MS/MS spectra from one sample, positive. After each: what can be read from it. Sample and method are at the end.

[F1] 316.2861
[83.0838 (7) 91.0524 (7) 97.1000 (9) [C7H13+] 98.1056 (4) 111.0820 (5) [C7H11O+] 111.1179 (5) [C8H15+] 122.1069 (5) 125.1342 (10) [C9H17+] 127.0383 (4) 137.1350 (6) 141.1271 (28) [C9H17O+] 142.1339 (5) 147.1192 (5) [C11H15+] 149.1285 (5) 191.0227 (4) 191.0999 (5) 193.0002 (4) 196.1776 (5) 199.1146 (4) 219.1637 (4) 245.2240 (5) 253.2581 (15) 259.0642 (4) 263.2392 (7) [C18H31O+ loss of 2 H2O + NH3] 266.1588 (4) 274.1733 (4) 281.2500 (18) [C18H33O2+ loss of H2O + NH3] 282.8891 (6) 296.1872 (5) 296.3318 (4) 298.2651 (4) 299.2153 (6) 299.2602 (100) [C18H35O3+ loss of NH3] 300.2654 (12) 301.2659 (7) 303.6762 (5)]
Result: Likely formula C18H34O3 ([M+NH4]+, ion C18H38NO3+). Estimated probability 0.77. RT = 529 s.
Ranked candidates for C18H34O3 [M+NH4]+: FA 18:1+1O, CCCCCCCCC1OC1CCCCCCCC(=O)O (0.30); 12-Oxooctadecanoic acid, CCCCCCC(=O)CCCCCCCCCCC(=O)O (0.10); 10-Oxooctadecanoic acid, CCCCCCCCC(=O)CCCCCCCCC(=O)O (0.09); 6-keto stearic acid, CCCCCCCCCCCCC(=O)CCCCC(=O)O (0.04); 9-Oxooctadecanoic acid, CCCCCCCCCC(=O)CCCCCCCC(=O)O (0.04); none of these (0.43)

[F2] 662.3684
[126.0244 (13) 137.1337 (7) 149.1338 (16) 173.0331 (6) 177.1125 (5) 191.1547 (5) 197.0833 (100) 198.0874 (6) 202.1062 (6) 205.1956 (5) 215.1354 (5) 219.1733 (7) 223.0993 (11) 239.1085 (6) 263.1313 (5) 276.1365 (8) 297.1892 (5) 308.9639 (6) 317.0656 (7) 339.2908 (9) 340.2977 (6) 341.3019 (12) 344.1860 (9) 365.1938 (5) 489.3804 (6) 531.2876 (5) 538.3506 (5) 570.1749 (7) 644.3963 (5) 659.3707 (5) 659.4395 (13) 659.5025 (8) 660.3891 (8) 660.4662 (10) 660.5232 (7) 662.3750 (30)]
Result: Fragments with one fitting formula: 149.1338 C11H17+, 137.1337 C10H17+. No formula scored well. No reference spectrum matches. RT = 549 s

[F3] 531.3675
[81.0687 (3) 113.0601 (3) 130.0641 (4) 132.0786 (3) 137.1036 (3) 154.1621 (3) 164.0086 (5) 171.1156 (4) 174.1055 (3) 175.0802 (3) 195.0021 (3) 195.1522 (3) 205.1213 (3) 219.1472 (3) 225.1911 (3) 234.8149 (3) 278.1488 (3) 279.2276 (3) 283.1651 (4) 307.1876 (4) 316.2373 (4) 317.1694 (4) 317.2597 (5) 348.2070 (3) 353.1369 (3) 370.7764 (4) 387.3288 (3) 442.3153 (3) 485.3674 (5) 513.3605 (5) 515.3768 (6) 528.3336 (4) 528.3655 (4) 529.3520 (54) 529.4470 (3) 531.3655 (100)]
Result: Tentative composition C30H52NaO6+. This scan alone may not settle the call. RT = 558 s

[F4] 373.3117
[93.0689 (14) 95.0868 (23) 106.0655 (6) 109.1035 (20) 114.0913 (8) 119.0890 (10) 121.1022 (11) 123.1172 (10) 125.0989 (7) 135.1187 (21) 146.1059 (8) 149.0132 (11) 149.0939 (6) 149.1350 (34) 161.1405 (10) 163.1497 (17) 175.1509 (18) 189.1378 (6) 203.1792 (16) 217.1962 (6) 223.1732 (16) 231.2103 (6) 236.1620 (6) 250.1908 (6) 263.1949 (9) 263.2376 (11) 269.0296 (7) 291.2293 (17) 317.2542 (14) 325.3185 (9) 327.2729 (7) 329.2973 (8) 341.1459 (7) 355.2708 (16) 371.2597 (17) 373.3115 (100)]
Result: Tentative composition C25H41O2+. RT = 561 s

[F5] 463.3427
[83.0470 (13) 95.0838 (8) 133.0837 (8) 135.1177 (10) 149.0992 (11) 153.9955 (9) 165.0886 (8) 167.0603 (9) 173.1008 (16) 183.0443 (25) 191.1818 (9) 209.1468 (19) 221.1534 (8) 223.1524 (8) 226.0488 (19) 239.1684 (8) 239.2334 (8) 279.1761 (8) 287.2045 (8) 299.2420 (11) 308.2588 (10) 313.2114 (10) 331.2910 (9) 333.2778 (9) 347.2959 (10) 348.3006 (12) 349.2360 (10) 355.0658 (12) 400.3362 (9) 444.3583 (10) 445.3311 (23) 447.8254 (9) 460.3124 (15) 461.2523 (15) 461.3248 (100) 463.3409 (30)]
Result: Tentative composition C28H47O5+. RT = 567 s

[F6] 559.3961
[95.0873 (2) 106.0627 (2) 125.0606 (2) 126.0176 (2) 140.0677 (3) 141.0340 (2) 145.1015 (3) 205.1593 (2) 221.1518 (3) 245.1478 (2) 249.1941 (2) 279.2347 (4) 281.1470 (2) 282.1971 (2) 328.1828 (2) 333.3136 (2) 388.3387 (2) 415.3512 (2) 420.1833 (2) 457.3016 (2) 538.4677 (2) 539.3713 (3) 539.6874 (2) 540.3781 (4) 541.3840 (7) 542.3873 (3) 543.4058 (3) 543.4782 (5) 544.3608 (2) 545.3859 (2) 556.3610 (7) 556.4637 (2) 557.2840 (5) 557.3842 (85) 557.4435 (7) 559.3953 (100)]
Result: Ranked ion formulas (unconfirmed): C29H55N2O8+, score 0.63. If right, neutral C29H54N2O8, [M+H]+. Under C29H55N2O8+: main product ions: 541.3840 C29H53N2O7+, 279.2347 C18H31O2+. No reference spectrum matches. RT = 597 s

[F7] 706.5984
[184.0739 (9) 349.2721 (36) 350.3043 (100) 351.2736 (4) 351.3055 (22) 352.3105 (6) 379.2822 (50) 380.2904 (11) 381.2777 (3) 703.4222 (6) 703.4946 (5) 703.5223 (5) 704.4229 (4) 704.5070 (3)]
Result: Ranked ion formulas (unconfirmed): C43H80NO6+, score 0.28. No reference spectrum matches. RT = 599 s

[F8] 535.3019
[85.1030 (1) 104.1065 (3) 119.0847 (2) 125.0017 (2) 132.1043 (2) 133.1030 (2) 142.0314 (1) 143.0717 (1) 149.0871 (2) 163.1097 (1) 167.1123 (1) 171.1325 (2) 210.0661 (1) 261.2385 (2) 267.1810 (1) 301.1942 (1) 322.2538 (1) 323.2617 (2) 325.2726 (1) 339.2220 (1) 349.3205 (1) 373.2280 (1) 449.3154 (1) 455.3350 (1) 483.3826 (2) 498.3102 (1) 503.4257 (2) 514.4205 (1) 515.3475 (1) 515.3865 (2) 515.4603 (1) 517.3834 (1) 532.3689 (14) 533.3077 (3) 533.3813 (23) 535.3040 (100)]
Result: Fragments with one fitting formula: 132.1043 C6H14NO2+, 104.1065 C5H14NO+, 85.1030 C6H13+. No formula scored well. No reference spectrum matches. RT = 602 s

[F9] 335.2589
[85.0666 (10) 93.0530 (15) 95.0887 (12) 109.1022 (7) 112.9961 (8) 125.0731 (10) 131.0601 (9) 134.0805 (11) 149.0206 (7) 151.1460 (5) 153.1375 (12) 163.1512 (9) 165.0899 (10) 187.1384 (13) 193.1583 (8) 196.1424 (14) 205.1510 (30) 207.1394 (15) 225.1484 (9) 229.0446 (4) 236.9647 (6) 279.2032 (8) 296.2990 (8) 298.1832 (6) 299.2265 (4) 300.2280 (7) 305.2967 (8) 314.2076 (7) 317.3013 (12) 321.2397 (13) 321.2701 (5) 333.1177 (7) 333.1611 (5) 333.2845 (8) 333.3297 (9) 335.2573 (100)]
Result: Fragments with one fitting formula: 134.0805 C5H12NO3+, 125.0731 C6H9N2O+, 109.1022 C8H13+. No formula scored well. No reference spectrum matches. RT = 610 s

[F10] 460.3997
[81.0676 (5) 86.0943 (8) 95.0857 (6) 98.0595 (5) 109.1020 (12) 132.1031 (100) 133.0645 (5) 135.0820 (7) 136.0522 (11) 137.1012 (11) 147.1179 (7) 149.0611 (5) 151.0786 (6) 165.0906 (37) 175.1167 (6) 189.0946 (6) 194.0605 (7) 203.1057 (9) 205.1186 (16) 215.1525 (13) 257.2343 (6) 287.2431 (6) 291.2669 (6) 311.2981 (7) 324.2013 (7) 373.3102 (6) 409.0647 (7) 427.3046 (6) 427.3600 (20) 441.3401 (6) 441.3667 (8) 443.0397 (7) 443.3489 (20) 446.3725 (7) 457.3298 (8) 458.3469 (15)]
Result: Ranked ion formulas (unconfirmed): C26H54NO5+, score 0.38. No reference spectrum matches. RT = 633 s

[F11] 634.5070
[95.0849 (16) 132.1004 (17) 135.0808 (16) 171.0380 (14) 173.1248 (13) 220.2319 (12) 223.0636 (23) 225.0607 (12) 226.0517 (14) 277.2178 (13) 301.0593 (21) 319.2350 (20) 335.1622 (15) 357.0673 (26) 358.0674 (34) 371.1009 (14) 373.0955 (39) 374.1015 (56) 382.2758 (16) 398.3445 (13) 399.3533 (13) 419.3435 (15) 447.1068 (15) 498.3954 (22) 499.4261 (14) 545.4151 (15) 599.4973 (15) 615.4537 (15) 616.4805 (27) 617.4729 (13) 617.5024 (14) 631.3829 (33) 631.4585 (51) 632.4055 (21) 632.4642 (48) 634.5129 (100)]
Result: Tentative composition C38H68NO6+. This scan alone may not settle the call. RT = 683 s

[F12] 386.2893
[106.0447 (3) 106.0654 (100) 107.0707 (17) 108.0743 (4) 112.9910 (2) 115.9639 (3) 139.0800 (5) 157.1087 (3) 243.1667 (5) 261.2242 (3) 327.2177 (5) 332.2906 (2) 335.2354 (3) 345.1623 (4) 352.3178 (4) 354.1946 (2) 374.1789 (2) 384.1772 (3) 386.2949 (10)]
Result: Ranked ion formulas (unconfirmed): C21H40NO5+, score 0.20. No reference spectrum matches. RT = 735 s

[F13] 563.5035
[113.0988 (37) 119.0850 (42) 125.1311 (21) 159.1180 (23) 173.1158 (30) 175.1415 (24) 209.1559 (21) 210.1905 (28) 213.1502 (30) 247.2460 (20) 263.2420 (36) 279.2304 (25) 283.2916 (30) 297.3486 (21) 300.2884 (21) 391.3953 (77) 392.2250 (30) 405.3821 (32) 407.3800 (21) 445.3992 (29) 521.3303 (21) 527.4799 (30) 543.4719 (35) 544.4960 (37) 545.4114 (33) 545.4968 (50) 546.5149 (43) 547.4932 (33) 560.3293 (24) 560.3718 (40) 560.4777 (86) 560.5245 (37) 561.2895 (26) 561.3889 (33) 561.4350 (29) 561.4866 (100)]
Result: Tentative composition C36H67O4+. This scan alone may not settle the call. RT = 785 s

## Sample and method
Organism or sample type: Mus musculus
MS platform: maXis
Study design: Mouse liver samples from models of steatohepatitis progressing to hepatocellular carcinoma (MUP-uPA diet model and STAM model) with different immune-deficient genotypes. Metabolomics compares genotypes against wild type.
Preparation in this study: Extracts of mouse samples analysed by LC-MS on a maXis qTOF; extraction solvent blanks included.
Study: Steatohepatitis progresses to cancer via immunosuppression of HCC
Tags: HCC, NAFLD, NASH
